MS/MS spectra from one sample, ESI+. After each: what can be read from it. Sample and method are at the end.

{"Spectrum": "F1", "ParentMz": 848.6471, "msms": [[184.0728,100,"C5H15NO4P+"],[789.5739,21],[846.6337,21],[848.6552,19,"C50H91NO7P+ precursor"],[787.5574,13],[146.9828,11],[788.5619,7],[185.0768,6],[791.5910,5,"C47H84O7P+ (loss of C3H7N)"],[792.5876,5,"C46H83NO7P+ (loss of C4H8)"],[86.0983,5],[790.5767,4],[664.5648,4]]}
Assignment: A weak lead: PC O-42:6, C50H90NO7P, [M+H]+. A better scan would help confirm this. tR 12.6 min.

{"Spectrum": "F2", "ParentMz": 634.6474, "msms": [[268.2995,100,"C18H38N+"],[616.6313,20],[269.3032,17],[286.3097,15,"C18H40NO+"],[617.6470,11],[618.6444,9],[287.3114,9],[127.0655,6],[350.3553,6],[634.6546,6,"C42H84NO2+ precursor"],[207.1331,5],[219.0944,5],[586.5272,5],[366.3835,5],[632.5099,5],[305.2454,4],[403.2770,4],[238.1100,4],[268.2417,4],[307.3335,4],[83.0847,4],[126.0621,4],[139.1096,4],[267.2882,4],[109.0977,4],[189.0134,4],[183.0582,4],[587.5372,4]]}
Assignment: Ion C42H84NO2+, likely [M+H]+ of C42H83NO2; structure open. tR 12.6 min.

{"Spectrum": "F3", "ParentMz": 848.6490, "msms": [[184.0725,100,"C5H15NO4P+"],[789.5735,19],[848.6494,18,"C50H91NO7P+ precursor"],[787.5612,17],[846.6390,17],[146.9806,12],[791.5841,12,"C46H82NO7P+•"],[788.5558,11],[790.5810,7],[663.5674,6],[185.0763,5],[645.6274,5,"C40H86O3P+"],[665.5745,4],[86.0957,4],[792.6003,4],[642.5801,3],[793.6082,3]]}
Assignment: A weak lead: PC O-42:6, C50H90NO7P, [M+H]+. A better scan would help confirm this. tR 12.9 min.

{"Spectrum": "F4", "ParentMz": 780.5875, "msms": [[184.0723,100,"C5H15NO4P+"],[361.2738,66,"C23H37O3+"],[389.3026,51,"C25H41O3+"],[387.2905,40],[146.9851,30],[778.5734,28],[337.2697,22],[164.0075,21],[723.5176,21,"C41H74NO7P+•"],[418.3014,21],[639.5645,20],[780.5817,18,"C45H83NO7P+ precursor"],[734.5195,17],[392.2826,16],[135.1123,15],[363.2844,15],[362.2829,14,"C26H36N+"],[776.5370,13],[723.5740,13],[777.5610,12],[295.1527,12],[388.2969,12,"C21H43NO3P+"],[185.0762,12],[288.2392,11],[118.0700,11],[777.6456,10],[142.0248,10,"C6H6O4+•"],[86.0981,10]]}
Assignment: Best ion formula, uncertain: C45H83NO7P+. Likely class: Glycerophospholipids. tR 12.8 min.

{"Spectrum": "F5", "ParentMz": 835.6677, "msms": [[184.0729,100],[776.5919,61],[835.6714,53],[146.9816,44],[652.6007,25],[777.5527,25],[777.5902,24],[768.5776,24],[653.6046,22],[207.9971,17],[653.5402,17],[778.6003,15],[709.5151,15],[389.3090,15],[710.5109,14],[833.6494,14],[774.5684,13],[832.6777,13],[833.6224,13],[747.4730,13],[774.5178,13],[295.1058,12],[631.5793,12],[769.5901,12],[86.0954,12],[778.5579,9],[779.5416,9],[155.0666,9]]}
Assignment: Ion C49H92N2O6P+, likely [M+H]+ of C49H91N2O6P; structure open. tR 12.7 min.

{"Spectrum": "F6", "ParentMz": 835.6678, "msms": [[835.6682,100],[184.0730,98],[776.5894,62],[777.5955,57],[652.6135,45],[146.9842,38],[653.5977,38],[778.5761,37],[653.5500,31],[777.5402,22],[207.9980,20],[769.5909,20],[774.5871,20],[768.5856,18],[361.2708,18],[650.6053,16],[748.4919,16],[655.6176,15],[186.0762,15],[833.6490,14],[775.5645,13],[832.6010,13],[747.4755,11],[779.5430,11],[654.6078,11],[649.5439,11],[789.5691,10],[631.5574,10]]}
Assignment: Likely the lipid SM 44:4;O3 (C49H93N2O7P, [M+H-H2O]+). tR 12.9 min.

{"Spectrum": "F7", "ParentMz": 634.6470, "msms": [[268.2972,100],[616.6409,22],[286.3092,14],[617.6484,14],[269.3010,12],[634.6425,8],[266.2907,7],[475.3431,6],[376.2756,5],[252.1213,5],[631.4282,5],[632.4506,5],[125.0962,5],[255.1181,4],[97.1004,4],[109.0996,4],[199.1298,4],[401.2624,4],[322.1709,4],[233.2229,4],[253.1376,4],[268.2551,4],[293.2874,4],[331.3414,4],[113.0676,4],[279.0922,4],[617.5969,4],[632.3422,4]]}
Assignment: Ion C42H84NO2+, likely [M+H]+ of C42H83NO2; structure open. tR 12.6 min.

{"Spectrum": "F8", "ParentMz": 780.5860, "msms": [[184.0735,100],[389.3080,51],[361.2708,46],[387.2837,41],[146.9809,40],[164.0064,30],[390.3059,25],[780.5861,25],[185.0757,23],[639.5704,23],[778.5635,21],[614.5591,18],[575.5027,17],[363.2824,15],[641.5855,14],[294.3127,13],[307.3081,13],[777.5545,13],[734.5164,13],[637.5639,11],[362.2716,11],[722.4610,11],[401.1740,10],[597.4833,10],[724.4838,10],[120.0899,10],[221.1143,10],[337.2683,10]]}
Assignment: Best ion formula, uncertain: C45H83NO7P+. A better scan would help confirm this. tR 12.7 min.

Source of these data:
Sample origin: Homo sapiens
Mass spectrometer: maXis
Clinical group: cystic fibrosis
Extract: ethyl acetate and methanol
Material: sputum
Method: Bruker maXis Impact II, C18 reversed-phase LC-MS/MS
Dataset: Longitudinal CF Sputum Samples
